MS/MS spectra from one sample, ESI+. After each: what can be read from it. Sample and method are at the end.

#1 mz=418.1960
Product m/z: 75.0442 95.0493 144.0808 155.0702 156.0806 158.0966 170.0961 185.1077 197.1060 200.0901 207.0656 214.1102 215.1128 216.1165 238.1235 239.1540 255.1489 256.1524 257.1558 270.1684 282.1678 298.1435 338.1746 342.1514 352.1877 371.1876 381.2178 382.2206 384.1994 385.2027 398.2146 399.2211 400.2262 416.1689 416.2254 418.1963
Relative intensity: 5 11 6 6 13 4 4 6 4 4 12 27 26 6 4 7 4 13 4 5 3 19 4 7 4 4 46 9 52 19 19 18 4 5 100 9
Low-mass fragments fit 156.0806 C11H10N+, 144.0808 C10H10N+. Observed at 20.8 min.

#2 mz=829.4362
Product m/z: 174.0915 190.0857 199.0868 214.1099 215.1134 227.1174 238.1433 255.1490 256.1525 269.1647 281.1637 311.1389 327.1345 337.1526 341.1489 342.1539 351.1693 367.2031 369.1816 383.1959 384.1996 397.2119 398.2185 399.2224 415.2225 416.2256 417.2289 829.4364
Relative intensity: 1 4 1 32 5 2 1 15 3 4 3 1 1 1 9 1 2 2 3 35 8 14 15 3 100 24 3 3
Tentatively 7-Hydroxymitragynine, CCC1CN2CCC3(O)C(=Nc4cccc(OC)c43)C2CC1C(=COC)C(=O)OC or a related isomer (C23H30N2O5, [2M+H]+). Another ion of the same compound would help confirm this. (p = 0.57). Observed at 20.8 min.
Peaks: m/z 214.1099 C13H14N2O+•; m/z 255.1490 C16H19N2O+; m/z 269.1647 C17H21N2O+; m/z 341.1489 C19H21N2O4+; m/z 383.1959 C22H27N2O4+; m/z 397.2119 C23H29N2O4+; m/z 398.2185 C20H32NO7+; m/z 415.2225 C23H31N2O5+; m/z 829.4364 precursor

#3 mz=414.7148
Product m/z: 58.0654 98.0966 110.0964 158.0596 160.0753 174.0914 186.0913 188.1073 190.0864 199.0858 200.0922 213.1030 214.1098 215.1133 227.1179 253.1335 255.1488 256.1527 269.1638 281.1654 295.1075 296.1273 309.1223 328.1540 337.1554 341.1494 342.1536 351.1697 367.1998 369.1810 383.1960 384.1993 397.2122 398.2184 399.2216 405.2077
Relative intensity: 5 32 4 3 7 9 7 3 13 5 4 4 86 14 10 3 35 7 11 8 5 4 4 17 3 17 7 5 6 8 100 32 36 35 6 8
Low-mass fragments fit 98.0966 C6H12N+, 58.0654 C3H8N+. Observed at 20.8 min.

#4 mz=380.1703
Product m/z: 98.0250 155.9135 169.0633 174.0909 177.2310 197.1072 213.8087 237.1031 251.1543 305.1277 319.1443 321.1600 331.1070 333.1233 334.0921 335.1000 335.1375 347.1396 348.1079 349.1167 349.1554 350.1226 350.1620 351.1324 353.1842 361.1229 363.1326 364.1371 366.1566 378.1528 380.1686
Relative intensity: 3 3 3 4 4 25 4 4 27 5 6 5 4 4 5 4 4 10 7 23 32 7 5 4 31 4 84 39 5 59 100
Candidate ion formulas, none certain: C19H26NO7+ (53% of fragment height). Observed at 20.7 min.

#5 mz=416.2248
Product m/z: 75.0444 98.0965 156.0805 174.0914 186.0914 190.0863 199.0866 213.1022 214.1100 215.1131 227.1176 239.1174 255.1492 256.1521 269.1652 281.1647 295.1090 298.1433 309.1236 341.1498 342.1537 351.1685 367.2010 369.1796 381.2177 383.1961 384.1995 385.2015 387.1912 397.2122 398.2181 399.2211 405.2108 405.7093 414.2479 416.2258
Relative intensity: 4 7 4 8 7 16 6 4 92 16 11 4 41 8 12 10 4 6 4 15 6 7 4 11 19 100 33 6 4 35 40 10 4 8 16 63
Tentatively 7-Hydroxymitragynine, CCC1CN2CCC3(O)C(=Nc4cccc(OC)c43)C2CC1C(=COC)C(=O)OC or a related isomer (C23H30N2O5, [M+H]+). What was isolated is the M+1 isotope of that ion. (p = 0.58). Observed at 20.8 min.

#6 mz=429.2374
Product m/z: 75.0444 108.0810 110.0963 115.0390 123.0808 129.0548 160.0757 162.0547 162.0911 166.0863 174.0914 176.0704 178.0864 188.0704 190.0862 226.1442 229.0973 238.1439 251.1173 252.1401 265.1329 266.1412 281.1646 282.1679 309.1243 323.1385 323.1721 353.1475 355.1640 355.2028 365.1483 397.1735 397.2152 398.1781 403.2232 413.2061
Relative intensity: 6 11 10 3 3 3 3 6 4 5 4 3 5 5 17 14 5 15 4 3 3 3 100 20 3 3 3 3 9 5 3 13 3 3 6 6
Candidate ion formulas, none certain: C24H33N2O5+ (87% of fragment height). Low-mass fragments fit 110.0963 C7H12N+, 108.0810 C7H10N+, 75.0444 C3H7O2+. Observed at 20.9 min.

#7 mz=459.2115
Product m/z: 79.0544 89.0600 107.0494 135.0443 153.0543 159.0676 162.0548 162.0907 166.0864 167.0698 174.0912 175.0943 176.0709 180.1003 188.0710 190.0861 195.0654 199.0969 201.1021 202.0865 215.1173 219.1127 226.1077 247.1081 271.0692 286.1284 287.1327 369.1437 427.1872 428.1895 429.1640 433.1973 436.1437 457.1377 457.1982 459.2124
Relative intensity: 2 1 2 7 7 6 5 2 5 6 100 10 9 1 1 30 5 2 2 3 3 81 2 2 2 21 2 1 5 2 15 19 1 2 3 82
Candidate ion formulas, none certain: C24H31N2O7+ (95% of fragment height). Observed at 20.7 min.

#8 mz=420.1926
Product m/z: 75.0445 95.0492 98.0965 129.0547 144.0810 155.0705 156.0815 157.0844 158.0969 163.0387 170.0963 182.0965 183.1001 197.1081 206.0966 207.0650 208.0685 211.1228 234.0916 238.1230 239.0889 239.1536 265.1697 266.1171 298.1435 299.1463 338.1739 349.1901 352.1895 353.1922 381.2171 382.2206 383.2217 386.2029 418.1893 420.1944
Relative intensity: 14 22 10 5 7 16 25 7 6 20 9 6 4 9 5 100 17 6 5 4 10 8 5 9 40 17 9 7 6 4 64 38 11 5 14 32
Low-mass fragments fit 170.0963 C12H12N+, 158.0969 C11H12N+, 156.0815 C11H10N+, 155.0705 C8H11O3+, 144.0810 C10H10N+, 98.0965 C6H12N+, 75.0445 C3H7O2+. Observed at 20.8 min.

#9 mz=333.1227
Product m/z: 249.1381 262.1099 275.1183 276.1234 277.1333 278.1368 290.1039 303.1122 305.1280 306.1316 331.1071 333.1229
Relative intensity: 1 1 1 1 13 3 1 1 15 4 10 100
Best ion formula, uncertain: C20H17N2O3+. (p = 0.77). Observed at 20.9 min.
Peaks: m/z 249.1381 C17H17N2+ (loss of C3O3); m/z 275.1183 C18H15N2O+ (loss of C2H2O2); m/z 277.1333 C18H17N2O+ (loss of C2O2); m/z 303.1122 C19H15N2O2+ (loss of CH2O); m/z 305.1280 C19H17N2O2+ (loss of CO); m/z 333.1229 precursor

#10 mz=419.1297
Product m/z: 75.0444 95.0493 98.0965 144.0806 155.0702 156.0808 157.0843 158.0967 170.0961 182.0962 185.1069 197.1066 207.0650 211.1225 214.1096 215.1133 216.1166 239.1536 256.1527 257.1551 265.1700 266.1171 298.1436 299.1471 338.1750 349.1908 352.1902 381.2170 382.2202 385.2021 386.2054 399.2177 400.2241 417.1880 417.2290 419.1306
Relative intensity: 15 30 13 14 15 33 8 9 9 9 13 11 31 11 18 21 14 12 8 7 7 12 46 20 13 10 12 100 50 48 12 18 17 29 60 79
Low-mass fragments fit 170.0961 C12H12N+, 158.0967 C11H12N+, 156.0808 C11H10N+, 144.0806 C10H10N+, 98.0965 C6H12N+, 75.0444 C3H7O2+. Observed at 20.8 min.

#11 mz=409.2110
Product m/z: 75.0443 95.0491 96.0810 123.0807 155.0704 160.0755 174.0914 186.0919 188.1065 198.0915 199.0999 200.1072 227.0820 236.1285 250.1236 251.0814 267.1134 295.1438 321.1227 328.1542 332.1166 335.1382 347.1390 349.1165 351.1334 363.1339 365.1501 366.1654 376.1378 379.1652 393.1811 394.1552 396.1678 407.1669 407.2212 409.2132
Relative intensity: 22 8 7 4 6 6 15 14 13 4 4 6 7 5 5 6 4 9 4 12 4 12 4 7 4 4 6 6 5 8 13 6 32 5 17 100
Low-mass fragments fit 123.0807 C8H11O+, 96.0810 C6H10N+, 75.0443 C3H7O2+. Observed at 21.0 min.

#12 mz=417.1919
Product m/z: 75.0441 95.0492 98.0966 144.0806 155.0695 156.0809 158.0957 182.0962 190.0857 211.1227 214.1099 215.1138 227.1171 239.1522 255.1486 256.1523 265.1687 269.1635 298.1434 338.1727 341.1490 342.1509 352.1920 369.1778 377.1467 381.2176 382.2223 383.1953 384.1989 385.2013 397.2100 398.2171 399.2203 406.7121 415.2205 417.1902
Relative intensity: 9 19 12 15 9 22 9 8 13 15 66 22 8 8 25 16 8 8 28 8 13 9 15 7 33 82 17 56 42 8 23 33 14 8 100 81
Low-mass fragments fit 158.0957 C11H12N+, 156.0809 C11H10N+, 144.0806 C10H10N+, 98.0966 C6H12N+, 75.0441 C3H7O2+. Observed at 20.7 min.

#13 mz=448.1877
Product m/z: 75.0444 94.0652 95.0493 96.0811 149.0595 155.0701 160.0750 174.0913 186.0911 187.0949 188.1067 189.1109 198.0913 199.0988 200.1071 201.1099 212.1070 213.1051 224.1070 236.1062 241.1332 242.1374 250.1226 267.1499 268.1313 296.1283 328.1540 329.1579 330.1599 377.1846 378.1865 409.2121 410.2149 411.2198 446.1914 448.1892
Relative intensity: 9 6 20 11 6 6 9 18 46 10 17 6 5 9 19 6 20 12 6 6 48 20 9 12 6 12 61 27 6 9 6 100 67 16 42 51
Low-mass fragments fit 96.0811 C6H10N+, 94.0652 C6H8N+, 75.0444 C3H7O2+. Observed at 21.0 min.

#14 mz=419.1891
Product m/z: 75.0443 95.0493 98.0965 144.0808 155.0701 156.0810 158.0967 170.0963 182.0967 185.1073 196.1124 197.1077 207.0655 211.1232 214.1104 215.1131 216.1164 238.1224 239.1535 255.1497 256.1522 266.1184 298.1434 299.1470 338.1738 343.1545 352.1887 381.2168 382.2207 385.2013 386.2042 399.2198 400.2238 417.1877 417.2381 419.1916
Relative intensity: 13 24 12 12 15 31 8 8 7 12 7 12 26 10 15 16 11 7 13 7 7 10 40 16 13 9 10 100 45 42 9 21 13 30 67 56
Losses from the precursor: H2S to 385.2013. Low-mass fragments fit 170.0963 C12H12N+, 158.0967 C11H12N+, 156.0810 C11H10N+, 144.0808 C10H10N+, 98.0965 C6H12N+, 95.0493 C6H7O+, 75.0443 C3H7O2+. Observed at 20.8 min.

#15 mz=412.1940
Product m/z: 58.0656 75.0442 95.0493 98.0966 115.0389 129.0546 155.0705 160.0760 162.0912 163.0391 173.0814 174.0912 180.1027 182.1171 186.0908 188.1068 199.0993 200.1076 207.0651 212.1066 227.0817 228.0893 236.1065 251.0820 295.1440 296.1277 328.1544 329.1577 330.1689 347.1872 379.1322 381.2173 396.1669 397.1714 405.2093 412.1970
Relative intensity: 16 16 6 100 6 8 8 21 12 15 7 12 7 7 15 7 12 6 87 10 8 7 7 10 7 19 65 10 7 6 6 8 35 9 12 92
Candidate ion formulas, none certain: C20H30NO8+ (93% of fragment height). Low-mass fragments fit 115.0389 C5H7O3+, 98.0966 C6H12N+, 75.0442 C3H7O2+, 58.0656 C3H8N+. Observed at 20.9 min.

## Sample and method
Source: Mitragyna speciosa
Acquired on: Q Exactive Plus
This injection: material: leaf; method: positive mode, Q Exactive Plus; strain: red vein
Dataset: Mitragyna speciosa alkaloid fraction from MeOH crude extract
Keywords: Natural Product
